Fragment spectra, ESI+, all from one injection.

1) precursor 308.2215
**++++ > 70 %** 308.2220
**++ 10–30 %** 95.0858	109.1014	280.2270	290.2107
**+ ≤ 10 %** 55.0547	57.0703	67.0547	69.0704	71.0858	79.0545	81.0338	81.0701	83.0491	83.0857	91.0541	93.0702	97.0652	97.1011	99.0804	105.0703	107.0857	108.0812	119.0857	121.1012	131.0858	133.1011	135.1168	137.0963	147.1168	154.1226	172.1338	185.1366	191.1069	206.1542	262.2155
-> Ion formula C18H30NO3+; adduct and structure open. tR 357 s.
Peak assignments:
- 55.0547 C4H7+
- 57.0703 C4H9+
- 67.0547 C5H7+
- 69.0704 C5H9+
- 71.0858 C5H11+
- 79.0545 C6H7+
- 81.0338 C5H5O+
- 81.0701 C6H9+
- 83.0491 C5H7O+
- 83.0857 C6H11+
- 91.0541 C7H7+
- 93.0702 C7H9+
- 95.0858 C7H11+
- 97.0652 C6H9O+
- 97.1011 C7H13+
- 99.0804 C6H11O+
- 105.0703 C8H9+
- 107.0857 C8H11+
- 108.0812 C7H10N+
- 109.1014 C8H13+
- 119.0857 C9H11+
- 121.1012 C9H13+
- 131.0858 C10H11+
- 133.1011 C10H13+
- 135.1168 C10H15+
- 137.0963 C9H13O+
- 147.1168 C11H15+
- 154.1226 C9H16NO+
- 172.1338 C9H18NO2+
- 191.1069 C12H15O2+
- 206.1542 C13H20NO+
- 280.2270 C17H30NO2+ (CO lost)
- 308.2220 C18H30NO3+ precursor

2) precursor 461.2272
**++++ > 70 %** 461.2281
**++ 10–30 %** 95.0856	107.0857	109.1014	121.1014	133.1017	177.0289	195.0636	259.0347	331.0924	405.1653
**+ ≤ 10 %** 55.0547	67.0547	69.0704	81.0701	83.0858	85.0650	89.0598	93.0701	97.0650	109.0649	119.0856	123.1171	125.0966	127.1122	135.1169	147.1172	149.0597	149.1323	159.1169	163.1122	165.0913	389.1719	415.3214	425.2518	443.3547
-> Tentative composition C20H39NaO8P+. Another ion of the same compound would help confirm this. tR 355 s.
Peak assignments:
- 55.0547 C4H7+
- 67.0547 C5H7+
- 69.0704 C5H9+
- 81.0701 C6H9+
- 83.0858 C6H11+
- 85.0650 C5H9O+
- 89.0598 C4H9O2+
- 93.0701 C7H9+
- 95.0856 C7H11+
- 97.0650 C6H9O+
- 107.0857 C8H11+
- 109.0649 C7H9O+
- 109.1014 C8H13+
- 119.0856 C9H11+
- 121.1014 C9H13+
- 123.1171 C9H15+
- 125.0966 C8H13O+
- 127.1122 C8H15O+
- 133.1017 C10H13+
- 135.1169 C10H15+
- 147.1172 C11H15+
- 149.0597 C9H9O2+
- 149.1323 C11H17+
- 159.1169 C12H15+
- 163.1122 C11H15O+
- 165.0913 C10H13O2+
- 177.0289 C4H11NaO4P+
- 195.0636 C8H12NaO4+
- 259.0347 C8H13NaO6P+
- 331.0924 C12H21NaO7P+
- 405.1653 C16H31NaO8P+ (C4H8 lost)
- 461.2281 C20H39NaO8P+ precursor

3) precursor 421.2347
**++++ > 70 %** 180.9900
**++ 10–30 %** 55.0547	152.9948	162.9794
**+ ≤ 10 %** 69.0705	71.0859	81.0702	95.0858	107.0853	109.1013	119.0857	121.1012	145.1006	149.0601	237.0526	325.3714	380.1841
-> Tentative composition C20H38O7P+. Another ion of the same compound would help confirm this. tR 355 s.
Peak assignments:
- 55.0547 C4H7+
- 71.0859 C5H11+
- 81.0702 C6H9+
- 95.0858 C7H11+
- 107.0853 C8H11+
- 109.1013 C8H13+
- 149.0601 C9H9O2+
- 152.9948 C3H6O5P+
- 162.9794 C4H4O5P+
- 180.9900 C4H6O6P+
- 237.0526 C8H14O6P+

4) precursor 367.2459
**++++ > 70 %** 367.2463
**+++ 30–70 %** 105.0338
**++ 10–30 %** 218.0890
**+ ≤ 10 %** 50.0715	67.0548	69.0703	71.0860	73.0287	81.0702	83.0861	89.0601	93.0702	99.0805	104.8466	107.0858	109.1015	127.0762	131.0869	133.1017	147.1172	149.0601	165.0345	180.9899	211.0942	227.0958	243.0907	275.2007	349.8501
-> Tentative composition C19H36NaO5+. Another ion of the same compound would help confirm this. tR 358 s.
Peak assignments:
- 67.0548 C5H7+
- 69.0703 C5H9+
- 71.0860 C5H11+
- 73.0287 C3H5O2+
- 81.0702 C6H9+
- 83.0861 C6H11+
- 93.0702 C7H9+
- 99.0805 C6H11O+
- 105.0338 C7H5O+
- 107.0858 C8H11+
- 109.1015 C8H13+
- 127.0762 C7H11O2+
- 133.1017 C10H13+
- 147.1172 C11H15+
- 149.0601 C9H9O2+
- 211.0942 C9H16NaO4+
- 275.2007 C18H27O2+ (CH9NaO3 lost)
- 367.2463 C19H36NaO5+ precursor

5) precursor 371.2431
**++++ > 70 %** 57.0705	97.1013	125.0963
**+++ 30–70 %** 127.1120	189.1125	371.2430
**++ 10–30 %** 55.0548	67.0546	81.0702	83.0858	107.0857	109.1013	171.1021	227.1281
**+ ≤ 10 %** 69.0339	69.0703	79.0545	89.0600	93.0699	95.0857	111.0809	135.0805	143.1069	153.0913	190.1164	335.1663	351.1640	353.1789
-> Tentative composition C20H35O6+. tR 357 s.
Peak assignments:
- 55.0548 C4H7+
- 57.0705 C4H9+
- 67.0546 C5H7+
- 69.0339 C4H5O+
- 69.0703 C5H9+
- 79.0545 C6H7+
- 81.0702 C6H9+
- 83.0858 C6H11+
- 89.0600 C4H9O2+
- 93.0699 C7H9+
- 97.1013 C7H13+
- 107.0857 C8H11+
- 109.1013 C8H13+
- 125.0963 C8H13O+
- 127.1120 C8H15O+
- 135.0805 C9H11O+
- 143.1069 C8H15O2+
- 153.0913 C9H13O2+
- 171.1021 C9H15O3+
- 189.1125 C9H17O4+
- 227.1281 C12H19O4+
- 371.2430 C20H35O6+ precursor

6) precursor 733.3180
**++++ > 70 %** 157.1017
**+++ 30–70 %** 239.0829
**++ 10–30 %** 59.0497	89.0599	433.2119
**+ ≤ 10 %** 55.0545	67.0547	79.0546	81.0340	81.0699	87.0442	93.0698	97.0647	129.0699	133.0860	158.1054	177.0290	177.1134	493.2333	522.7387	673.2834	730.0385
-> Low-mass fragments fit 157.1017 C12H13+, 133.0860 C6H13O3+, 129.0699 C10H9+, 93.0698 C7H9+, 89.0599 C4H9O2+, 87.0442 C4H7O2+, 81.0699 C6H9+, 59.0497 C3H7O+. No formula scored well. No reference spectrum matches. tR 359 s.

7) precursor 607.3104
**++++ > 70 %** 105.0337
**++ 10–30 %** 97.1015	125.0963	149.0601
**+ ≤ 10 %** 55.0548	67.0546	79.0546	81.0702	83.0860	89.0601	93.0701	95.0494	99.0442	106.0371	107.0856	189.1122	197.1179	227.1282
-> Formula candidates: C32H47O11+ (94% of fragment height). If right, neutral C32H46O11, [M+H]+. Under C32H47O11+: peaks explained: 227.1282 C12H19O4+, 197.1179 C11H17O3+, 189.1122 C9H17O4+, 149.0601 C9H9O2+, 125.0963 C8H13O+, 107.0856 C8H11+, 105.0337 C7H5O+, 99.0442 C5H7O2+, 97.1015 C7H13+, 95.0494 C6H7O+, 89.0601 C4H9O2+, 83.0860 C6H11+, 81.0702 C6H9+, 79.0546 C6H7+, 67.0546 C5H7+, 55.0548 C4H7+. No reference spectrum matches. tR 362 s.

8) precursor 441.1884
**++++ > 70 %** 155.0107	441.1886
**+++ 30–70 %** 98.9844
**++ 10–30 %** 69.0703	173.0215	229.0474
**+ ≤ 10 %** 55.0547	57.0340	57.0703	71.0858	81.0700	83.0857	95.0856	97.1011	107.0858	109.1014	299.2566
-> Tentative composition C23H30NaO7+. tR 356 s.
Peak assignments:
- 57.0703 C4H9+
- 69.0703 C5H9+
- 71.0858 C5H11+
- 81.0700 C6H9+
- 83.0857 C6H11+
- 95.0856 C7H11+
- 97.1011 C7H13+
- 109.1014 C8H13+
- 173.0215 C8H6NaO3+
- 229.0474 C11H10NaO4+
- 441.1886 C23H30NaO7+ precursor

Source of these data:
Organism or sample type: Homo sapiens
MS platform: Q Exactive
Study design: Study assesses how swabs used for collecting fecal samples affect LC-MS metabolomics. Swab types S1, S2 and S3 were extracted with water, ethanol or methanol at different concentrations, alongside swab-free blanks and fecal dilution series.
Sample metadata: swab type: S3; extract: 50% methanol; material: feces; method: C18 RP-UHPLC Q Exactive positive
Title: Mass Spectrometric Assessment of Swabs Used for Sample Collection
